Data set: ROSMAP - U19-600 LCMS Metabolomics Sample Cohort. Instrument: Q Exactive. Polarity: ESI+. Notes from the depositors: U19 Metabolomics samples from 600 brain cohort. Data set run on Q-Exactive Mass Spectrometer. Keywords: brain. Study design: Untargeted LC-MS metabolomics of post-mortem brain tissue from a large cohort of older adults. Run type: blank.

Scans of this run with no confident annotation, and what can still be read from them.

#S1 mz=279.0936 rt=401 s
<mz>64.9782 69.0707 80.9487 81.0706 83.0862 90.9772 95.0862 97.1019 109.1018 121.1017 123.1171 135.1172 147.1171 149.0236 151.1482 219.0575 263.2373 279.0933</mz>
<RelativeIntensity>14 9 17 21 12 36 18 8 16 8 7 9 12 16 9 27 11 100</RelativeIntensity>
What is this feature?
Tentative composition C18H16OP+.

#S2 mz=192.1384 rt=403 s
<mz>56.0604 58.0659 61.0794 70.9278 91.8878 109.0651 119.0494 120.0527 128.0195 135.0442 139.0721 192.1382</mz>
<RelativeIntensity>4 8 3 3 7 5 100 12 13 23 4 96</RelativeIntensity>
<label>"" "C3H8N+" "" "" "" "C7H9O+ (C5H9N lost)" "C8H7O+ (C4H11N lost)" "" "" "" "" "C12H18NO+ (precursor)"</label>
Annotation?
Composition C12H18NO+; not identified further. Likely class: Benzene and substituted derivatives. A better scan would help confirm this.

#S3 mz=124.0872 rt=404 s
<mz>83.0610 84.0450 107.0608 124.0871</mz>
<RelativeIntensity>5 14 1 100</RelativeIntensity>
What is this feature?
Composition C6H10N3+; not identified further.
